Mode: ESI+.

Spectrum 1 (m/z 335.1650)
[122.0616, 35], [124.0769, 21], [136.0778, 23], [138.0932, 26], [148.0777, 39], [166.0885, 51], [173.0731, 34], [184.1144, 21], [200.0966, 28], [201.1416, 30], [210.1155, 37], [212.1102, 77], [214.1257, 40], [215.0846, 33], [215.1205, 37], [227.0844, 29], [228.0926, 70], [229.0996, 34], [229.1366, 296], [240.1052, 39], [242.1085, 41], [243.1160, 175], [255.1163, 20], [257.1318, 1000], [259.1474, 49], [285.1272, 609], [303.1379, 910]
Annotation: Neutral losses: CH4O to 303.1379. Candidate ion formulas, none certain: C22H23O3+ (score 0.77, explains 59%). If C22H23O3+: fragments: 303.1379 C21H19O2+, 285.1272 C21H17O+, 259.1474 C20H19+, 257.1318 C20H17+, 243.1160 C19H15+. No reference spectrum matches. Observed at 287 s.

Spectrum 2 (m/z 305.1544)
[67.0552, 36], [96.0819, 24], [113.0609, 42], [122.0617, 89], [124.0775, 82], [136.0775, 246], [138.0932, 88], [150.0571, 30], [160.1018, 31], [163.0890, 29], [164.0729, 368], [166.0893, 28], [172.1136, 34], [174.1176, 43], [180.1046, 90] (C7H18NO2S+), [181.1074, 26], [182.0843, 120] (C6H16NO3S+), [200.1098, 212] (C10H18NOS+), [202.1121, 60], [214.1264, 61] (C11H20NOS+ loss of C2H5NO3), [217.1364, 132] (C10H21N2OS+ loss of C3H4O3), [228.1051, 56] (C11H18NO2S+ loss of C2H7NO2), [242.1208, 60] (C12H20NO2S+ loss of CH5NO2), [245.1317, 680] (C11H21N2O2S+ loss of C2H4O2), [259.1190, 53], [259.1467, 46] (C12H23N2O2S+ loss of CH2O2), [287.1429, 1000] (C13H23N2O3S+ loss of H2O), [305.1540, 256] (precursor)
Annotation: Tentative composition C13H25N2O4S+. A better scan would help confirm this. Confidence 0.55. Observed at 274 s.
Candidates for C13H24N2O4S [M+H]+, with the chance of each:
0.23 N-acetyl-methionyl-leucine, CSCCC(NC(C)=O)C(=O)NC(CC(C)C)C(=O)O
0.05 N-acetyl-methionyl-isoleucine, CCC(C)C(NC(=O)C(CCSC)NC(C)=O)C(=O)O
0.72 other

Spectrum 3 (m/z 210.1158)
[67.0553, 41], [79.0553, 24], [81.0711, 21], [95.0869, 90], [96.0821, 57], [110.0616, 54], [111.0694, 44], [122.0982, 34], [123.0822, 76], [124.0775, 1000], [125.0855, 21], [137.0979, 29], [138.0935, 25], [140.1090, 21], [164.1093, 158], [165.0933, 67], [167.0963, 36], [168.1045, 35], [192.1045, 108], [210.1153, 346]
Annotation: Neutral losses: H2O to 192.1045, CH2O2 to 164.1093. Formula: undetermined. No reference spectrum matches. Observed at 275 s.

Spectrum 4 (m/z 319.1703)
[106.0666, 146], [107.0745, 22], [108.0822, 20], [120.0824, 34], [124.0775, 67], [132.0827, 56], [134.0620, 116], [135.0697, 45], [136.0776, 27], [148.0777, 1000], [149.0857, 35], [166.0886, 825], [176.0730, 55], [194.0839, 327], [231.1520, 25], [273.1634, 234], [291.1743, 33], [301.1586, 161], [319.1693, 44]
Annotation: Neutral losses: H2O to 301.1586, CH2O2 to 273.1634. Formula: undetermined. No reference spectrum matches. Observed at 280 s.

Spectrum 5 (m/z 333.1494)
[67.0555, 34], [79.0552, 37], [81.0711, 32], [93.0712, 49], [121.1024, 64], [167.0737, 44], [184.1011, 50], [198.0815, 100], [199.1262, 44], [203.1309, 79], [209.1091, 37], [210.0944, 82], [210.1140, 39], [211.0898, 47], [212.0957, 112], [213.1056, 146], [225.0683, 28], [226.0766, 85], [227.1210, 224], [237.1050, 31], [240.0927, 143] (C19H12+•), [241.1004, 563] (C19H13+ loss of C3H8O3), [255.1162, 1000] (C20H15+ loss of C2H6O3), [257.1316, 48] (C20H17+ loss of C2H4O3), [259.1935, 45], [283.1116, 783] (C21H15O+ loss of CH6O2), [301.0883, 40], [301.1223, 810] (C21H17O2+ loss of CH4O)
Annotation: Tentative composition C22H21O3+. Confidence 0.60. Observed at 288 s.

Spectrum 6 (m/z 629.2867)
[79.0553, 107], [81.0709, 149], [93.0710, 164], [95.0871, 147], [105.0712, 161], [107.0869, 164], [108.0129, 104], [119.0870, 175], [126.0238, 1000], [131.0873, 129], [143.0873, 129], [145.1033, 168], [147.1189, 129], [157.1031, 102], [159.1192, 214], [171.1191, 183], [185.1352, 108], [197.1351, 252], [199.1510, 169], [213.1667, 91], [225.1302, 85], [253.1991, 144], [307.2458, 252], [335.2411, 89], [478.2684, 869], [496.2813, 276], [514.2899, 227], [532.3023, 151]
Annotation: Formula: undetermined. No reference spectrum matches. Observed at 283 s.

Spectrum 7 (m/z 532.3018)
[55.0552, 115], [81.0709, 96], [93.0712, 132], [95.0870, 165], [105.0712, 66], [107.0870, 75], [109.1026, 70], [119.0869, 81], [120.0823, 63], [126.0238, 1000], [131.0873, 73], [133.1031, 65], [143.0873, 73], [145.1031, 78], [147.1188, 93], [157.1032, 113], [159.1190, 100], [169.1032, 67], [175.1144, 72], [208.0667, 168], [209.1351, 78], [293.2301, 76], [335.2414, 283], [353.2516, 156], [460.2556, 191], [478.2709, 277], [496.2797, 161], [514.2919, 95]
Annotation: Neutral losses: 2 H2O to 496.2797, 3 H2O to 478.2709. Formula: undetermined. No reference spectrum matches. Observed at 275 s.

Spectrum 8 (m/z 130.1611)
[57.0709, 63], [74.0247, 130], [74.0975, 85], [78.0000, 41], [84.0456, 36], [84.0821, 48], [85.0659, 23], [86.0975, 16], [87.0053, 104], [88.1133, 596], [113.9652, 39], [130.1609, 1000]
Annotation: Neutral losses: C3H6 to 88.1133, C4H8 to 74.0975. Formula: undetermined. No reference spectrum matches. Observed at 287 s.

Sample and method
Organism or sample type: Mus musculus
Acquired on: Q Exactive
Dataset: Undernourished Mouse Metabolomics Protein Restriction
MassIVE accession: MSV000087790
